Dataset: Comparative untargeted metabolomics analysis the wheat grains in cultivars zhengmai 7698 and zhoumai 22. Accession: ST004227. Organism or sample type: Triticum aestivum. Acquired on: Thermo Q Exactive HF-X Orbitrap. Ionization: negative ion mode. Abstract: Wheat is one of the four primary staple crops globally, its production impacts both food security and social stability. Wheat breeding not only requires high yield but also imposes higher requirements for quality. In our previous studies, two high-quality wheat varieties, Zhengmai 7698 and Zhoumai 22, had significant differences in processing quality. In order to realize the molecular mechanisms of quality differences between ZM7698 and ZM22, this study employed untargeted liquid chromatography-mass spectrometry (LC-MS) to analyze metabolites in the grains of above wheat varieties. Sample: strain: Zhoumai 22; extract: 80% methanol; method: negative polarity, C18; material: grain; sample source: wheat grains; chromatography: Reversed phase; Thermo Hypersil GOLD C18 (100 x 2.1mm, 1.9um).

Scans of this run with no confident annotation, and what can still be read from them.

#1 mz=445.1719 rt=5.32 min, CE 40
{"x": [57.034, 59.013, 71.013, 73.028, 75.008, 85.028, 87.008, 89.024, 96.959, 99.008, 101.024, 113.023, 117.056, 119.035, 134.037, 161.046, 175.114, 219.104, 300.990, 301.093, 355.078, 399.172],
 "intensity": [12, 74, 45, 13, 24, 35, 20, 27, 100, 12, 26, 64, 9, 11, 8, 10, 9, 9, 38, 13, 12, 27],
 "label": ["C3H5O-", "C2H3O2-", "C3H3O2-", "C3H5O2-", "C2H3O3-", "C4H5O2-", "C3H3O3-", "C3H5O3-", "", "C4H3O3-", "C4H5O3-", "C5H5O3-", "", "C4H7O4-", "", "", "", "", "", "", "", ""]}
Which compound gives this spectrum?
Composition C20H29O11-; not identified further. The spectrum may be mixed.

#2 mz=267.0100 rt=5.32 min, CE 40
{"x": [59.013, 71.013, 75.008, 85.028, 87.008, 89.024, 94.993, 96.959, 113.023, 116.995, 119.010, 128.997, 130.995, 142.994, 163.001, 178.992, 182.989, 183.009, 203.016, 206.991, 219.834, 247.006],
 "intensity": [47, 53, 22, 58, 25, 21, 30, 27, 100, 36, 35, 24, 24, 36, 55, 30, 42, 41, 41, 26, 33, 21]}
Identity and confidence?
No formula scored well. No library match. The spectrum may be mixed.

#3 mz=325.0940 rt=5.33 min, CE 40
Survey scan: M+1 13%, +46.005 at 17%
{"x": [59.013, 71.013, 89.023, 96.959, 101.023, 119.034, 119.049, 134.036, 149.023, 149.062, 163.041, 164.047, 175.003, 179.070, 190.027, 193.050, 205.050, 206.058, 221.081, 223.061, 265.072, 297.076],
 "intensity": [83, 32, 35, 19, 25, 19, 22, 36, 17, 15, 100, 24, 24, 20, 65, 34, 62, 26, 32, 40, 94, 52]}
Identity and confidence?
Precursor loses C2H4O2 to 265.072, C5H8O4 to 193.050. Formula candidates: C16H13N4O4- (score 0.50, explains 87%). If right, neutral C16H14N4O4, [M-H]-. Under C16H13N4O4-: fragment formulas: 265.072 C14H9N4O2-, 223.061 C12H7N4O-, 149.023 C8H5O3-, 119.049 C8H7O-, 119.034 C4H7O4-, 101.023 C4H5O3-, 89.023 C3H5O3-, 71.013 C3H3O2-, 59.013 C2H3O2-. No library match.

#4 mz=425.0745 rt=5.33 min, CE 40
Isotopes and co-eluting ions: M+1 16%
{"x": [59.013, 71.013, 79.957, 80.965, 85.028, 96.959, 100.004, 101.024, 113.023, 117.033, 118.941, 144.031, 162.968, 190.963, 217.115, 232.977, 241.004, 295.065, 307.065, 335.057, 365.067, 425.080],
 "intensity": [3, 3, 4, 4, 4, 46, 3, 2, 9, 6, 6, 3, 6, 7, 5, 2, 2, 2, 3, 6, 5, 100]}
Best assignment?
No formula scored well. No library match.

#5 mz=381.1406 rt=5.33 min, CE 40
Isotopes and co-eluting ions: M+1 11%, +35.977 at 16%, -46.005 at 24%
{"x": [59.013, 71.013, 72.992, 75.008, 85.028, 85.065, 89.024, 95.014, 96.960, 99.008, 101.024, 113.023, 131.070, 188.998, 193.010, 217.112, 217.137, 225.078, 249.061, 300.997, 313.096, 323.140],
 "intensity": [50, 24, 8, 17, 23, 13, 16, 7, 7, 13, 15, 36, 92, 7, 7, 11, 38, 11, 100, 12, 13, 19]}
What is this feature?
No formula scored well. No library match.

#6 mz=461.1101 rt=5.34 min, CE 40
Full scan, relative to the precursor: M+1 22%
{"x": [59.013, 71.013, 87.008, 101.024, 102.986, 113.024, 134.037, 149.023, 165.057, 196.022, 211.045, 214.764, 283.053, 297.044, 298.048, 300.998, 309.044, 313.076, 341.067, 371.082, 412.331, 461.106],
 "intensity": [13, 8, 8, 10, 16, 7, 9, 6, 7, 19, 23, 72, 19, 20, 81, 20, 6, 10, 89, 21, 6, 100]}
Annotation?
Composition C22H21O11-; not identified further.

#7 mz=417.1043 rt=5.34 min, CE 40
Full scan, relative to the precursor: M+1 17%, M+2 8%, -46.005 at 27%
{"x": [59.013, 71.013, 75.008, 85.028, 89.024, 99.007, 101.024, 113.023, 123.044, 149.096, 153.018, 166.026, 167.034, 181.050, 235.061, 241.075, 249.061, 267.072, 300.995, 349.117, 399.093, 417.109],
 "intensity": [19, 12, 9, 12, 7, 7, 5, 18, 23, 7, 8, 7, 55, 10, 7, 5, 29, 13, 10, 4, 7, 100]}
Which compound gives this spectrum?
No formula scored well. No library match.

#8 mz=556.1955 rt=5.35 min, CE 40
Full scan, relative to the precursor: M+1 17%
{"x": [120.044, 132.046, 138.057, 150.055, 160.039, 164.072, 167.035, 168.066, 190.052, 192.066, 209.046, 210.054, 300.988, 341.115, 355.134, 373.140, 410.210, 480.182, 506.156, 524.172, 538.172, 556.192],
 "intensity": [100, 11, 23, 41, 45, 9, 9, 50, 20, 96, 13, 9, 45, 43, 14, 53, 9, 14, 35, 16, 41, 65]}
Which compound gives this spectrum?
No formula scored well. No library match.

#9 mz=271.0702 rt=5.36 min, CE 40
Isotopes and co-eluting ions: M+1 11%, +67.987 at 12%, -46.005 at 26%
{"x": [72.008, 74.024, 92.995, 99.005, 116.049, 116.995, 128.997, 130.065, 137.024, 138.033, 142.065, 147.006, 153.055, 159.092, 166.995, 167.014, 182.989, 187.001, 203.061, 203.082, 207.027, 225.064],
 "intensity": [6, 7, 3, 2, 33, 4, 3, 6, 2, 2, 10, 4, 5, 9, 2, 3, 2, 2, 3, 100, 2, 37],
 "label": ["C2H2NO2-", "C2H4NO2-", "", "", "C8H6N-", "", "", "C9H8N-", "", "", "C10H8N-", "", "C8H9O3-", "C10H11N2-", "", "", "", "", "", "C11H11N2O2-", "", ""]}
Which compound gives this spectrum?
Ion formula probably C12H12N2NaO4-. Another ion of the same compound would help confirm this.

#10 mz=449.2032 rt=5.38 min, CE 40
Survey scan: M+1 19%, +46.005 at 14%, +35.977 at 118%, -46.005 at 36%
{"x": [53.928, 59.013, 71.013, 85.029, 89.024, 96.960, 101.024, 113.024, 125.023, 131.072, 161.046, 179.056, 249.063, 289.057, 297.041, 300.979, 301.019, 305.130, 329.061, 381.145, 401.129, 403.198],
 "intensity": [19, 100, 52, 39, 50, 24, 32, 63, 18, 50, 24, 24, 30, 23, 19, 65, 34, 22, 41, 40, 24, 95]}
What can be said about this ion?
No formula scored well. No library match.

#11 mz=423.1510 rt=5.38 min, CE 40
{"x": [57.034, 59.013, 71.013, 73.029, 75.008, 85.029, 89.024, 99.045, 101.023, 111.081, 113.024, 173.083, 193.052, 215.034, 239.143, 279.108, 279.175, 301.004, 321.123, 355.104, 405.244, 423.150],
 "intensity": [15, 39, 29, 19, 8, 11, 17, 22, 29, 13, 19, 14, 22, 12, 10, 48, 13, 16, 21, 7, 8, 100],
 "label": ["C3H5O-", "C2H3O2-", "C3H3O2-", "C3H5O2-", "C2H3O3-", "C4H5O2-", "C3H5O3-", "C5H7O2-", "C4H5O3-", "C7H11O-", "C5H5O3-", "", "", "C12H7O4-", "", "", "", "", "", "", "", "C17H27O12- precursor"]}
What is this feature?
Composition C17H27O12-; not identified further. The spectrum may be mixed.

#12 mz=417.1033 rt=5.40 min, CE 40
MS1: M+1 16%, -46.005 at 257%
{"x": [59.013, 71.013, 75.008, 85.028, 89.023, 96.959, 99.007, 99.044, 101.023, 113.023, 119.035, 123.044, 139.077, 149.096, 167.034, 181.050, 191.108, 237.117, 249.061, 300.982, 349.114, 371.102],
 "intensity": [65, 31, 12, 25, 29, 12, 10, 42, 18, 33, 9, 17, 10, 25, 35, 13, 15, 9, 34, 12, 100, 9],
 "label": ["C2H3O2-", "C3H3O2-", "C2H3O3-", "C4H5O2-", "C3H5O3-", "", "C4H3O3-", "C5H7O2-", "C4H5O3-", "C5H5O3-", "", "C7H7O2-", "", "C10H13O-", "C8H7O4-", "C9H9O4-", "", "", "", "", "", ""]}
What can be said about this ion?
Composition C17H21O12-; not identified further. A better scan would help confirm this.

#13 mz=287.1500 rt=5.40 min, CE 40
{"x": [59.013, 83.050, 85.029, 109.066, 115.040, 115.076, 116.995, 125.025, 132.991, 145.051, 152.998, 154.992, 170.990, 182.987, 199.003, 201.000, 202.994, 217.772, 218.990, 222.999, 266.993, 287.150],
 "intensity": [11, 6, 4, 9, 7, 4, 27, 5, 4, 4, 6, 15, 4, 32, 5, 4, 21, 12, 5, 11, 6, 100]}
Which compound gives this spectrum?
No formula scored well. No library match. The spectrum may be mixed.

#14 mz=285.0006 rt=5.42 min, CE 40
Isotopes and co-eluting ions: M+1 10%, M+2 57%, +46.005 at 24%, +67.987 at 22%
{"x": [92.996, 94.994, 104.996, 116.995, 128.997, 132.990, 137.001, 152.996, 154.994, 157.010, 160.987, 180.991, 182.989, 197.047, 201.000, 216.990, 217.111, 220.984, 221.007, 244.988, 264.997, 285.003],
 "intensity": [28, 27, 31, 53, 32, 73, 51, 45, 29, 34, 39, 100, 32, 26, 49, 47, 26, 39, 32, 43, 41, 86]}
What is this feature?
Precursor loses CH2O2 + H2O to 220.984. No formula scored well. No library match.

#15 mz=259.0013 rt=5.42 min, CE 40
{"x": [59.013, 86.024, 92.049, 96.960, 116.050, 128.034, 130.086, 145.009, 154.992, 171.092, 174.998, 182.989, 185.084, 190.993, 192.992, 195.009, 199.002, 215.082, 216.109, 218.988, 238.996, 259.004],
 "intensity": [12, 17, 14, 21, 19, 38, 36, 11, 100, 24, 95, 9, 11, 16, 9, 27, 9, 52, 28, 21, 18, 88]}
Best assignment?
No formula scored well. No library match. The spectrum may be mixed.
